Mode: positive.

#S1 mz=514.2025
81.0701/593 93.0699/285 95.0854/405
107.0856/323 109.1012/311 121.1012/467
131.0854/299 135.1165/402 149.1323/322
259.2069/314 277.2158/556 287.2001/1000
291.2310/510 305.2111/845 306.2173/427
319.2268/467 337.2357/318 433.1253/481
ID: Low-mass fragments fit 149.1323 C11H17+, 135.1165 C10H15+, 131.0854 C10H11+, 121.1012 C9H13+, 109.1012 C8H13+, 107.0856 C8H11+, 95.0854 C7H11+, 93.0699 C7H9+, 81.0701 C6H9+. Ranked ion formulas (unconfirmed): C22H32N3O11+ (96% of fragment height). RT 660 s.

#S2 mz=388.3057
81.0700/827 [C6H9+] 83.0859/210 [C6H11+] 89.0596/212
95.0855/998 [C7H11+] 97.1014/236 [C7H13+] 107.0853/223 [C8H11+]
109.1012/727 [C8H13+] 121.1009/277 [C9H13+] 123.1167/443 [C9H15+]
127.1116/354 [C8H15O+] 133.1011/238 [C10H13+] 211.2054/217 [C14H27O+]
279.2316/346 [C18H31O2+] 289.2158/311 [C19H29O2+ (loss of C2H13NO3)] 307.2260/555 [C19H31O3+ (loss of C2H11NO2)]
325.2367/369 [C19H33O4+ (loss of C2H9NO)] 335.2943/1000 352.3213/354
ID: Ion formula probably C21H42NO5+. A better scan would help confirm this. RT 662 s.

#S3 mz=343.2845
81.0700/659 [C6H9+] 83.0855/521 [C6H11+] 93.0699/254 [C7H9+]
95.0855/1000 [C7H11+] 107.0855/346 [C8H11+] 109.1011/279 [C8H13+]
111.1168/594 [C8H15+] 121.1014/293 [C9H13+] 123.0804/480 [C8H11O+]
125.0962/412 [C8H13O+] 135.1169/258 [C10H15+] 143.1428/272 [C9H19O+]
155.1066/272 [C9H15O2+] 187.1327/274 [C10H19O3+] 203.1279/282 [C10H19O4+]
279.2304/621 283.2060/273 311.2020/354
ID: Ion C20H39O4+, likely [M+H]+ of C20H38O4; structure open. RT 663 s.

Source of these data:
Source given for the study: environmental samples
MS platform: Q Exactive
This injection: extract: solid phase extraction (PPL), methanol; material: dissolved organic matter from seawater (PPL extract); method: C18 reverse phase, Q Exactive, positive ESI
Study: Lab ETNP 2017 and 2018
Tags: DOM, marine metabolomes
